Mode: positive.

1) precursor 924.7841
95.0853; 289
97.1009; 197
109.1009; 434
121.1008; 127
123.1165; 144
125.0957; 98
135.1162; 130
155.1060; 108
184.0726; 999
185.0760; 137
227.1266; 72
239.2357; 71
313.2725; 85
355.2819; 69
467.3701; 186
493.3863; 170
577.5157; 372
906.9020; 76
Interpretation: Small ions: 135.1162 C10H15+, 123.1165 C9H15+, 121.1008 C9H13+, 109.1009 C8H13+, 97.1009 C7H13+, 95.0853 C7H11+. No confident formula. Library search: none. Retention 69.5 min.

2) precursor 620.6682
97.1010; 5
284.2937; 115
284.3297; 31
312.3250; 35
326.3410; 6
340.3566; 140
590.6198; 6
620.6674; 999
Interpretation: Best ion formula, uncertain: C42H86NO+. Retention 69.4 min.
Chance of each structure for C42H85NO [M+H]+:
N-icosyldocosanamide, CCCCCCCCCCCCCCCCCCCCCC(=O)NCCCCCCCCCCCCCCCCCCCC, p=0.30
N-docosylicosanamide, CCCCCCCCCCCCCCCCCCCCCCNC(=O)CCCCCCCCCCCCCCCCCCC, p=0.12
N-tetracosyloctadecanamide, CCCCCCCCCCCCCCCCCCCCCCCCNC(=O)CCCCCCCCCCCCCCCCC, p=0.06
not listed, p=0.52
Peak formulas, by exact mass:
284.2937 C18H38NO+
284.3297 C19H42N+
312.3250 C20H42NO+
326.3410 C21H44NO+
340.3566 C22H46NO+
620.6674 C42H86NO+ precursor

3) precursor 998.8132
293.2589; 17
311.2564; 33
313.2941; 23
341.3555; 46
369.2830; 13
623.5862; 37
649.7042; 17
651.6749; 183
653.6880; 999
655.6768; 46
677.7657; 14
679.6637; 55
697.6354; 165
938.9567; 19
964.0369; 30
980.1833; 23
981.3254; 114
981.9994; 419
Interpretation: Best ion formula, uncertain: C65H108NO6+. Retention 70.2 min.

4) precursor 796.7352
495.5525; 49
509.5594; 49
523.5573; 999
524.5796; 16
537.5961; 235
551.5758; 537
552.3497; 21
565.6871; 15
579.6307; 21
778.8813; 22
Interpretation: Best ion formula, uncertain: C49H98NO6+. Retention 70.2 min.

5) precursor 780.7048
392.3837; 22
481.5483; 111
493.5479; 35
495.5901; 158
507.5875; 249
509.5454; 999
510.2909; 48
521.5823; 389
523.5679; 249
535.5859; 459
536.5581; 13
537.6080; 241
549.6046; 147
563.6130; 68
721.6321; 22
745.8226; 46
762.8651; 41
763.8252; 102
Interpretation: Composition C48H94NO6+; not identified further. This scan alone may not settle the call. Retention 69.1 min.

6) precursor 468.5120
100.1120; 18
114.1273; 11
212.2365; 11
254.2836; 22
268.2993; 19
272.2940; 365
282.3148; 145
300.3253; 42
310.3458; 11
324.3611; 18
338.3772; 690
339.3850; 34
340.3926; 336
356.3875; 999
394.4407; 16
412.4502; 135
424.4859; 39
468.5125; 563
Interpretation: Ion C31H66NO+, likely [M]+ of C31H66NO; structure open. Retention 69.9 min.
Peak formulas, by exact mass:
272.2940 C17H38NO+
282.3148 C19H40N+
300.3253 C19H42NO+
338.3772 C23H48N+
340.3926 C23H50N+
356.3875 C23H50NO+
412.4502 C27H58NO+ loss of C4H8
468.5125 C31H66NO+ precursor

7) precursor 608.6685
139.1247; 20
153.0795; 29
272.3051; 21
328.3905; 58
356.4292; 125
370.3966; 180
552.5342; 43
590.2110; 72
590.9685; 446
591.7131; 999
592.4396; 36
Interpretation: Likely inorganic or metal-containing ion. This scan alone may not settle the call. Retention 69.3 min.

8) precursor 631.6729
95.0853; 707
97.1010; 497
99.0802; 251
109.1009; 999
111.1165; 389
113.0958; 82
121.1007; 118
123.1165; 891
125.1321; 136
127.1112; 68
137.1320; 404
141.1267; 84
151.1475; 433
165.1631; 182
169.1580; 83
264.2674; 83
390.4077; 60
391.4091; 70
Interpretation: Best ion formula, uncertain: C44H87O+. Retention 70.3 min.
Peak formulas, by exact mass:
95.0853 C7H11+
97.1010 C7H13+
99.0802 C6H11O+
109.1009 C8H13+
111.1165 C8H15+
113.0958 C7H13O+
121.1007 C9H13+
123.1165 C9H15+
125.1321 C9H17+
127.1112 C8H15O+
137.1320 C10H17+
141.1267 C9H17O+
151.1475 C11H19+
165.1631 C12H21+
169.1580 C11H21O+

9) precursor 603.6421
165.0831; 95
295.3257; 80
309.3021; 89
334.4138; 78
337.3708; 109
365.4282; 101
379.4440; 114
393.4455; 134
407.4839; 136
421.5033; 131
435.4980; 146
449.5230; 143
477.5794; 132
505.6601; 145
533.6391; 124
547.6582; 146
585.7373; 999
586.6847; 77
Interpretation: Best ion formula, uncertain: C42H83O+. This scan alone may not settle the call. Retention 69.3 min.

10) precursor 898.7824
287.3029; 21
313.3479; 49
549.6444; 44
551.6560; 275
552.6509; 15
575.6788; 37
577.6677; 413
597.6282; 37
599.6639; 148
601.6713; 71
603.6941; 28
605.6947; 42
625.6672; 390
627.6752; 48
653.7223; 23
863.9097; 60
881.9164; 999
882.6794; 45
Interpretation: Best ion formula, uncertain: C57H104NO6+. Some main peaks are unassigned, so the spectrum may be mixed. Retention 70.3 min.

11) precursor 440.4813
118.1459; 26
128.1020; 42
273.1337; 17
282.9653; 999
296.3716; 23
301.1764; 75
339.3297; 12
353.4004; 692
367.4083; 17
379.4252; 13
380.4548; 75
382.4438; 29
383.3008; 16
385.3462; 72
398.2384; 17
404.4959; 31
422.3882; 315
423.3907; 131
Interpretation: Composition C29H62NO+; not identified further. This scan alone may not settle the call. Some main peaks are unassigned, so the spectrum may be mixed. Retention 69.1 min.

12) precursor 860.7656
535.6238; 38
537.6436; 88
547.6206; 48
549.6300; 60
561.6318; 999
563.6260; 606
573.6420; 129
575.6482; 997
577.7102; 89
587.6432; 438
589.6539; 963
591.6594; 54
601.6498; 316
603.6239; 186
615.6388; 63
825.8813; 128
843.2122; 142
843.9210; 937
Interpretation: Composition C54H102NO6+; not identified further. Class: Glycerolipids. This scan alone may not settle the call. Retention 70.1 min.
Peak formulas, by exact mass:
549.6300 C39H81+
561.6318 C40H81+
575.6482 C41H83+
587.6432 C42H83+
615.6388 C43H83O+

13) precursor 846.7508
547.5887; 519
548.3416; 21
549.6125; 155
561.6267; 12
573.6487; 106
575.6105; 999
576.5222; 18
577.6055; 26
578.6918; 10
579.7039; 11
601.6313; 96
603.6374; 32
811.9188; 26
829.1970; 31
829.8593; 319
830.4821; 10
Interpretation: Composition C53H100NO6+; not identified further. This scan alone may not settle the call. Retention 69.7 min.

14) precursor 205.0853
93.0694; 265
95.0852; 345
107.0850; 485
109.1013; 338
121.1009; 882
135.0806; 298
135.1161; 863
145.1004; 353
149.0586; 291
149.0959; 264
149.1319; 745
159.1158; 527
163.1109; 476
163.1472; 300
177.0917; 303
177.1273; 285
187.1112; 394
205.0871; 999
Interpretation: Best ion formula, uncertain: C12H13O3+. This spectrum alone may not be enough to confirm it. Retention 69.5 min.

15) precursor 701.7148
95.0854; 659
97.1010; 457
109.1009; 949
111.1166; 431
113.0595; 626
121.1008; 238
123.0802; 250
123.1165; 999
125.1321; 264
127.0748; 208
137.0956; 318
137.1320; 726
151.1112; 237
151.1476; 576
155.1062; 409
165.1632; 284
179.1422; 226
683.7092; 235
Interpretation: Formula candidates: C48H93O2+ (score 0.77, explains 100%). Under C48H93O2+: assigned ions: 683.7092 C48H91O+, 179.1422 C12H19O+, 165.1632 C12H21+, 155.1062 C9H15O2+, 151.1476 C11H19+, 151.1112 C10H15O+, 137.1320 C10H17+, 137.0956 C9H13O+, 127.0748 C7H11O2+, 125.1321 C9H17+, 123.1165 C9H15+, 123.0802 C8H11O+, 121.1008 C9H13+, 113.0595 C6H9O2+, 111.1166 C8H15+, 109.1009 C8H13+, 97.1010 C7H13+, 95.0854 C7H11+. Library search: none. Retention 69.1 min.

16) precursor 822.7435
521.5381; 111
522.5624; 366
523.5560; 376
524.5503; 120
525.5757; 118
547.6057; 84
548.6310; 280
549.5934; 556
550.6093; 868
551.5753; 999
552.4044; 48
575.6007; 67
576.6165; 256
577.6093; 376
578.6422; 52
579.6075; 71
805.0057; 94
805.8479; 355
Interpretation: Best ion formula, uncertain: C51H98NO6+. What was isolated is the M+2 isotope of that ion. Retention 69.7 min.

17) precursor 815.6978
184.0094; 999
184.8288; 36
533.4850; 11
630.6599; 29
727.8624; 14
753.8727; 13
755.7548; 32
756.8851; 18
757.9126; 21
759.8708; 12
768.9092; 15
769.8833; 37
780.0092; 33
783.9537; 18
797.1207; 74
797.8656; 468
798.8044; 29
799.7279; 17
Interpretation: Composition C47H96N2O6P+; not identified further. This scan alone may not settle the call. Some main peaks are unassigned, so the spectrum may be mixed. Retention 69.2 min.

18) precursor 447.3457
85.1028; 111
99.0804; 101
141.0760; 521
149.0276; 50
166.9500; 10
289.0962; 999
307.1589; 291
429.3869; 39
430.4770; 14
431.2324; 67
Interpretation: Best ion formula, uncertain: C28H47O4+. This scan alone may not settle the call. Some main peaks are unassigned, so the spectrum may be mixed. Retention 69.6 min.

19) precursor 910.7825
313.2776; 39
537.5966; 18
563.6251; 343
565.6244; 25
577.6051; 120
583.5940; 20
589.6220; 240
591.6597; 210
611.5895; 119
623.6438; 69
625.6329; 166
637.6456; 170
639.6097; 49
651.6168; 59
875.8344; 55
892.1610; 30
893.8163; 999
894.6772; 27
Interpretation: Best ion formula, uncertain: C58H104NO6+. Retention 70.1 min.

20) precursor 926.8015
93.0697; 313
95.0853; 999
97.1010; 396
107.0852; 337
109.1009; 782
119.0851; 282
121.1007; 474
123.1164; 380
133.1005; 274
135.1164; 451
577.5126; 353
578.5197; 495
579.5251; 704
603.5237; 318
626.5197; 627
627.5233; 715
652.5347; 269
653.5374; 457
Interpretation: Best ion formula, uncertain: C59H106NO6+. What was isolated is the M+2 isotope of that ion. Retention 70.2 min.

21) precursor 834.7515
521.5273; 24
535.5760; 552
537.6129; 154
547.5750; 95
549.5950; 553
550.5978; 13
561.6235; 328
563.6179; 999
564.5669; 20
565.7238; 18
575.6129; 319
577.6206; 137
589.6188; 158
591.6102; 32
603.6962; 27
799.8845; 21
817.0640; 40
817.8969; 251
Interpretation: Composition C52H100NO6+; not identified further. This scan alone may not settle the call. Retention 70.0 min.

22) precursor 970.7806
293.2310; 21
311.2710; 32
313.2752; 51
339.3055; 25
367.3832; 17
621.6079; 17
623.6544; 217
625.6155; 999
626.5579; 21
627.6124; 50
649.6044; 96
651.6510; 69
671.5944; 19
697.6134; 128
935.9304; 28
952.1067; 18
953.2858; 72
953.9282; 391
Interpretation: Best ion formula, uncertain: C63H104NO6+. This scan alone may not settle the call. Retention 69.3 min.
Peak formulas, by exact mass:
697.6134 C46H81O4+

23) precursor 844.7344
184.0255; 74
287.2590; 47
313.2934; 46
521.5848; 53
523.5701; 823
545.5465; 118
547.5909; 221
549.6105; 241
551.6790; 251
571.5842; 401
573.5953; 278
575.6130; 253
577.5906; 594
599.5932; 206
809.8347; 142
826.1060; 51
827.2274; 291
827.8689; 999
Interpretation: Best ion formula, uncertain: C53H98NO6+. Retention 69.5 min.

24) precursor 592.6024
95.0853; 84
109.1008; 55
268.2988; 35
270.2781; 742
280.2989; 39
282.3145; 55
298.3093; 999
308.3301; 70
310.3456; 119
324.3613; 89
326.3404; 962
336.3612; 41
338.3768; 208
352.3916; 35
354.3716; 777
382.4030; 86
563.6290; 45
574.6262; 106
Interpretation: Best ion formula, uncertain: C39H78NO2+. Retention 69.8 min.
Peak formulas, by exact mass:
95.0853 C7H11+
109.1008 C8H13+
270.2781 C17H36NO+
282.3145 C19H40N+
298.3093 C19H40NO+
308.3301 C21H42N+
310.3456 C21H44N+
324.3613 C22H46N+
326.3404 C21H44NO+
336.3612 C23H46N+
338.3768 C23H48N+
354.3716 C23H48NO+
382.4030 C25H52NO+

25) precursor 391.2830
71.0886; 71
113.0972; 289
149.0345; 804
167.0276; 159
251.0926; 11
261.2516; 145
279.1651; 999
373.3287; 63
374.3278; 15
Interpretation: Best ion formula, uncertain: C24H39O4+. This scan alone may not settle the call. Some main peaks are unassigned, so the spectrum may be mixed. Retention 70.0 min.

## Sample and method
Organism: Homo sapiens
Mass spectrometer: LTQ Orbitrap Velos
Sample: treatment: mock infection (control); material: primary lung fibroblasts; method: lipidomics LC-MS/MS, HSST3 column, positive mode; time: 0 h
Project: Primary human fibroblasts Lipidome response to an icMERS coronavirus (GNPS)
